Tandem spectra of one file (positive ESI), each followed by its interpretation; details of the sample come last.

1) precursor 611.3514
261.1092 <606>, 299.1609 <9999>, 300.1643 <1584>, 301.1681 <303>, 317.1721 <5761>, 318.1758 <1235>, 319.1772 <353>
Best ion formula, uncertain: C28H60NaO8S2+. tR 553 s.

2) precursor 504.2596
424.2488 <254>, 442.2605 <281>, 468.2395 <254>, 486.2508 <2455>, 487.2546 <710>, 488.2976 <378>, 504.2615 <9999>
Losses from the precursor: H2O to 486.2508, 2 H2O to 468.2395. Candidate ion formulas, none certain: C27H38NO8+, score 0.44. tR 590 s.

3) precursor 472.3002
397.2708 <1154> <C24H38NaO3+ (loss of C2H5NO2)>, 398.2742 <405>, 399.2774 <64>, 454.2919 <1095> <C26H41NNaO4+ (loss of H2O)>, 455.2957 <318>, 456.2978 <71>, 472.3023 <9999> <C26H43NNaO5+ (precursor)>
Tentatively glycodeoxycholic acid, CC(CCC(=O)NCC(=O)O)C1CCC2C3CCC4CC(O)CCC4(C)C3CC(O)C12C (C26H43NO5, [M+Na]+). Likely class: Steroids and steroid derivatives. tR 643 s.
Ranked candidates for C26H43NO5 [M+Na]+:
  glycodeoxycholic acid, CC(CCC(=O)NCC(=O)O)C1CCC2C3CCC4CC(O)CCC4(C)C3CC(O)C12C: 0.68
  Glycoursodeoxycholic acid, CC(CCC(=O)NCC(=O)O)C1CCC2C3C(O)CC4CC(O)CCC4(C)C3CCC12C: 0.04
  Glycohyodeoxycholic acid, CC(CCC(=O)NCC(=O)O)C1CCC2C3CC(O)C4CC(O)CCC4(C)C3CCC12C: 0.04
  none of these: 0.24

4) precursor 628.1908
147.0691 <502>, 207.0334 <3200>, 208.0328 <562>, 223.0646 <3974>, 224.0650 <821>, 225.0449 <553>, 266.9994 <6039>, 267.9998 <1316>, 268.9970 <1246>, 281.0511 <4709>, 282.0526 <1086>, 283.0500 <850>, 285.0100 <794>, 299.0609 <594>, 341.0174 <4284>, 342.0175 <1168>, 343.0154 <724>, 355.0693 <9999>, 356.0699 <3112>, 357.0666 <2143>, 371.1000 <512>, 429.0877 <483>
Not annotated. tR 756 s.

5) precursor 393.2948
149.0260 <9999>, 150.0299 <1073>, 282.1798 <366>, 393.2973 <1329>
Best ion formula, uncertain: C22H42NaO4+. A better scan would help confirm this. Much of the strong signal is not assigned to this ion. tR 783 s.

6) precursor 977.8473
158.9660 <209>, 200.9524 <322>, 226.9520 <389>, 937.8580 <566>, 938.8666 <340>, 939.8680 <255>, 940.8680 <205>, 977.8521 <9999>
Reads as siloxane background ion. A better scan would help confirm this. tR 794 s.

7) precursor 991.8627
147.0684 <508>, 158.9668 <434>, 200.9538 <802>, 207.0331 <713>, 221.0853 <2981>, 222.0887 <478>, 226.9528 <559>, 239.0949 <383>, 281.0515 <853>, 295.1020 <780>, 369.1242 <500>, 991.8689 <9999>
Reads as siloxane background ion. tR 819 s.

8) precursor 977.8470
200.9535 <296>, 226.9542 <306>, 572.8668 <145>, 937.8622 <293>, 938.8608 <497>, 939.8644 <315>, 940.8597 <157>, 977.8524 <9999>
Reads as siloxane background ion. A better scan would help confirm this. tR 832 s.

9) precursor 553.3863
148.9561 <536>, 174.9543 <572>, 190.9435 <292>, 200.9532 <370>, 216.9418 <1442>, 263.1980 <727> <C15H28NaO2+>, 313.1797 <9999> <C15H30NaO3S+>, 314.1830 <1985>, 315.1749 <340>, 550.6225 <405>, 553.3884 <1233> <C30H58NaO5S+ (precursor)>
Best ion formula, uncertain: C30H58NaO5S+. tR 850 s.
Ranked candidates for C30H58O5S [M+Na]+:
  Didodecyl 3,3'-sulphinylbispropionate, CCCCCCCCCCCCOC(=O)CC[S+]([O-])CCC(=O)OCCCCCCCCCCCC: 0.37
  none of these: 0.63

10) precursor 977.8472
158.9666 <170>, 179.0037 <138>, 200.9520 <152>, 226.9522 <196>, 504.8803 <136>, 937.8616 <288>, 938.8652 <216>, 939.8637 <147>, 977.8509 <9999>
Reads as siloxane background ion. A better scan would help confirm this. tR 861 s.

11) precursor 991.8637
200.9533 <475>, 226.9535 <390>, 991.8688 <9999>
Reads as siloxane background ion. A better scan would help confirm this. tR 878 s.

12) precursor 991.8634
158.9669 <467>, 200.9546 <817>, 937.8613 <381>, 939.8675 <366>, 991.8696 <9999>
Reads as siloxane background ion. A better scan would help confirm this. tR 888 s.

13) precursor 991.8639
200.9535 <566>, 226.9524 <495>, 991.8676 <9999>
Reads as siloxane background ion. A better scan would help confirm this. tR 898 s.

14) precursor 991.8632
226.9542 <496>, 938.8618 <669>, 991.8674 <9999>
Reads as siloxane background ion. A better scan would help confirm this. tR 903 s.

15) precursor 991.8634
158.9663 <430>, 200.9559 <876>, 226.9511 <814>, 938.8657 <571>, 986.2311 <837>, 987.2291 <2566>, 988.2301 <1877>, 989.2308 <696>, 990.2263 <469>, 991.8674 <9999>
Reads as siloxane background ion. A better scan would help confirm this. tR 928 s.

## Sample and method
Source: Streptomyces
Acquired on: Bruker maXis ESI Quadrupole TOF
Preparation in this study: Strains grown on YPM agar up to 14 days; agar cores extracted with MeOH, SPE (Evolute ABN), C18 UPLC with water/MeOH 0.1% formic acid gradient, Bruker maXis Q-TOF positive ESI, m/z 150-1550.
Sample metadata: material: agar culture extract; extract: methanol, solid phase extraction; medium: YPM agar
MassIVE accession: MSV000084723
